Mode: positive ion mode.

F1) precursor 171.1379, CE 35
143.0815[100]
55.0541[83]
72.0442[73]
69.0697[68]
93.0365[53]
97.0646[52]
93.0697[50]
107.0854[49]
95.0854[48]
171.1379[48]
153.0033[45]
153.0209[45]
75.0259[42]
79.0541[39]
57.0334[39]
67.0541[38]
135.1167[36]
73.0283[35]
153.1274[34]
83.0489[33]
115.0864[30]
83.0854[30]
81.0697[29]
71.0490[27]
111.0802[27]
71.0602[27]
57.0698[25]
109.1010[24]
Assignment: The ion is C10H19O2+. The spectrum may be mixed. RT 0.3 min.
Peaks:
- m/z 55.0541 C4H7+
- m/z 57.0334 C3H5O+
- m/z 57.0698 C4H9+
- m/z 67.0541 C5H7+
- m/z 69.0697 C5H9+
- m/z 71.0490 C4H7O+
- m/z 73.0283 C3H5O2+
- m/z 79.0541 C6H7+
- m/z 81.0697 C6H9+
- m/z 83.0489 C5H7O+
- m/z 83.0854 C6H11+
- m/z 93.0697 C7H9+
- m/z 95.0854 C7H11+
- m/z 97.0646 C6H9O+
- m/z 107.0854 C8H11+
- m/z 109.1010 C8H13+
- m/z 111.0802 C7H11O+
- m/z 135.1167 C10H15+
- m/z 153.1274 C10H17O+
- m/z 171.1379 C10H19O2+ precursor

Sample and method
Source: Homo sapiens
Mass spectrometer: Thermo Orbitrap Fusion Lumos Tribrid
Run details: material: pre-infusion CD19 CAR-T cells; method: reversed-phase positive mode; clinical group: leukemia; sample source: CAR-T cells; outcome: Long term responders
Study: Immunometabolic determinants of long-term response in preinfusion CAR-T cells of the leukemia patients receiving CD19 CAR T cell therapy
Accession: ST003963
